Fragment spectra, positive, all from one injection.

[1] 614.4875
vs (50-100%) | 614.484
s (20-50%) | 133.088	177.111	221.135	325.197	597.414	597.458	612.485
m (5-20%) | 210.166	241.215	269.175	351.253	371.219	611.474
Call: Ion formula probably C31H68NO10+. A better scan would help confirm this. RT 6.8 min.

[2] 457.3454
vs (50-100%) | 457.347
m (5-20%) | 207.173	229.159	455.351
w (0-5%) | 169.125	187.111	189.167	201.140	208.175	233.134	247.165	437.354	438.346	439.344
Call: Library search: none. No formula scored well. RT 6.9 min.

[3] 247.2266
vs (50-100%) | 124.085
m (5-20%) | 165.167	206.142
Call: Ion formula probably C14H31O3+. Another ion of the same compound would help confirm this. Some main peaks are unassigned, so the spectrum may be mixed. RT 7.0 min.

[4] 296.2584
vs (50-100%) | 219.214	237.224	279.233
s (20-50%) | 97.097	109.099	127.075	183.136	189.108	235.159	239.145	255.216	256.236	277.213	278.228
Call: Ion formula probably C18H34NO2+. Some main peaks are unassigned, so the spectrum may be mixed. RT 7.1 min.

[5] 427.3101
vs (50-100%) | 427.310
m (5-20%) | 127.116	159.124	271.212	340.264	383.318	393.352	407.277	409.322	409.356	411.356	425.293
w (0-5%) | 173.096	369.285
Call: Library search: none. No formula scored well. Losses from the precursor: CO2 to 383.318. RT 7.2 min.

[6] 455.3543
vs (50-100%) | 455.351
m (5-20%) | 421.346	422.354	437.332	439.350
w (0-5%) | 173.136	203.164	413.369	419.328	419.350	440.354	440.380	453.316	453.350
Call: Ion formula probably C30H47O3+. A better scan would help confirm this. RT 7.3 min.

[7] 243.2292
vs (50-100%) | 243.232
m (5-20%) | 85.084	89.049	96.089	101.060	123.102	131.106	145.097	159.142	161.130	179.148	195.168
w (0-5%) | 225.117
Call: Ion formula probably C15H31O2+. A better scan would help confirm this. RT 7.3 min.

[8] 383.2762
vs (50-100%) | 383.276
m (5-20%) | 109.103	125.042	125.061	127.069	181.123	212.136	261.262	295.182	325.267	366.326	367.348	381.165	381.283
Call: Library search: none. No formula scored well. Small ions: 109.103 C8H13+. RT 7.4 min.

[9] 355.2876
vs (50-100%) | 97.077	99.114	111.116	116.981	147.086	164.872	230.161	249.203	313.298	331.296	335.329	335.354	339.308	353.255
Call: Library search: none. No formula scored well. Small ions: 111.116 C8H15+, 97.077 C5H9N2+. RT 7.8 min.

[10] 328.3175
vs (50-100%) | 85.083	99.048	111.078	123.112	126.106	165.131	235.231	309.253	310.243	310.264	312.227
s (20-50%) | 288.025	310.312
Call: Ion formula probably C20H42NO2+. A better scan would help confirm this. RT 7.9 min.

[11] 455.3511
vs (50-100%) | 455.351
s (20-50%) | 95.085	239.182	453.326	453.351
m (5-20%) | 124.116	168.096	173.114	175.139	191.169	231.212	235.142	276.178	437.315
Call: Ion formula probably C30H47O3+. A better scan would help confirm this. Some main peaks are unassigned, so the spectrum may be mixed. RT 7.9 min.

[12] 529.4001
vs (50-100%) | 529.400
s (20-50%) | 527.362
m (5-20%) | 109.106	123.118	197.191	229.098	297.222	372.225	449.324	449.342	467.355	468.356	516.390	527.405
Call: Ion formula probably C30H55O7+. What was isolated is the M+2 isotope of that ion. RT 7.9 min.

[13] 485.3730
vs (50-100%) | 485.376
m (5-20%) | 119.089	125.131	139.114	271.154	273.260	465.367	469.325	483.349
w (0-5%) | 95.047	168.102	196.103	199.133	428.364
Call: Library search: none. No formula scored well. Losses from the precursor: HF to 465.367. Small ions: 139.114 C9H15O+, 125.131 C9H17+. RT 8.0 min.

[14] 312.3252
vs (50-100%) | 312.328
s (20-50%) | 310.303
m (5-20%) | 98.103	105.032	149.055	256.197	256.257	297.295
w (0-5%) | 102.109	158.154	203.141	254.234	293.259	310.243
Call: Ion formula probably C20H42NO+. A better scan would help confirm this. RT 8.0 min.

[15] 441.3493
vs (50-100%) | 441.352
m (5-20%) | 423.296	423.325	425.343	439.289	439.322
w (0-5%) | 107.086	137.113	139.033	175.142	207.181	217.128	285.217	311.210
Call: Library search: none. No formula scored well. RT 8.0 min.

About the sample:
Organism or sample type: Homo sapiens
Acquired on: maXis
Preparation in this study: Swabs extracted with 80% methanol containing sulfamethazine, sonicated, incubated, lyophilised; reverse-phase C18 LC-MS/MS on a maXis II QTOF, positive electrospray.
Sample: extract: 80% methanol; material: skin swab; treatment: decomposition of donor body outdoors; method: reverse phase C18, positive ESI, maXis II; clinical group: deceased
Title: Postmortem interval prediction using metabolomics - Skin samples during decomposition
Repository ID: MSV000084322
